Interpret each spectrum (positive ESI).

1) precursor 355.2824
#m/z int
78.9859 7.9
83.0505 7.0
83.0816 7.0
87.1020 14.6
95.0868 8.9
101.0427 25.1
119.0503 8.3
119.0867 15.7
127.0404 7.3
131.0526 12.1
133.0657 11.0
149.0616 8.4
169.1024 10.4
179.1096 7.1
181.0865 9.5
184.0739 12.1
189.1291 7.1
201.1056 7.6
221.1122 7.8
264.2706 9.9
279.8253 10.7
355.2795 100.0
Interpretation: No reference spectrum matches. No confident formula. Observed at 6.7 min.

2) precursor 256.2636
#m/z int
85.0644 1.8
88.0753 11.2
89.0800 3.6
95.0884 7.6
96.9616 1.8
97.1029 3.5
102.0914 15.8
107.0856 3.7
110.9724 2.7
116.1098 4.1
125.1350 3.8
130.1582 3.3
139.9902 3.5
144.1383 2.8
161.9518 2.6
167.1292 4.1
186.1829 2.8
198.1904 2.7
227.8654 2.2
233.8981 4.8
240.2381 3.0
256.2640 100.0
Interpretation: C16H34NO+; most likely C16H33NO as [M+H]+. No structure assigned. Observed at 6.9 min.

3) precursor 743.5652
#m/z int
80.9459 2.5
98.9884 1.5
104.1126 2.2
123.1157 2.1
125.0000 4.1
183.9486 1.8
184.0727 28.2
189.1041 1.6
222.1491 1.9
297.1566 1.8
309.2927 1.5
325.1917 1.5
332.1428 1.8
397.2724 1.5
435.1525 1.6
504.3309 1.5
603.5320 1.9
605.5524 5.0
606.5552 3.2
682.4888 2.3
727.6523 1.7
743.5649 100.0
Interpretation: Tentative composition C39H81N2NaO7P+. The call may need more than this one scan. Observed at 6.9 min.
Assigned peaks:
- 222.1491 C13H20NO2+
- 743.5649 C39H81N2NaO7P+ (precursor)

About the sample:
Source given for the study: multiple bacteria species
Instrument: maXis
Study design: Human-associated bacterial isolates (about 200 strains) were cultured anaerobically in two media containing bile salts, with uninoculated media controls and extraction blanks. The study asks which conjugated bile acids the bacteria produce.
Preparation in this study: Cultures frozen, freeze-thawed, extracted with methanol, dried and resuspended in 50% methanol with sulfadimethoxine. Thermo UltiMate UPLC, Kinetex polar C18, Bruker maXis HD Q-ToF, positive ESI MS/MS.
This injection: extract: methanol; method: polar C18 reverse phase, positive ESI, maXis Q-ToF; medium: fecal culture medium with bile salts; time: 72 h anaerobic incubation; material: bacterial culture
Title: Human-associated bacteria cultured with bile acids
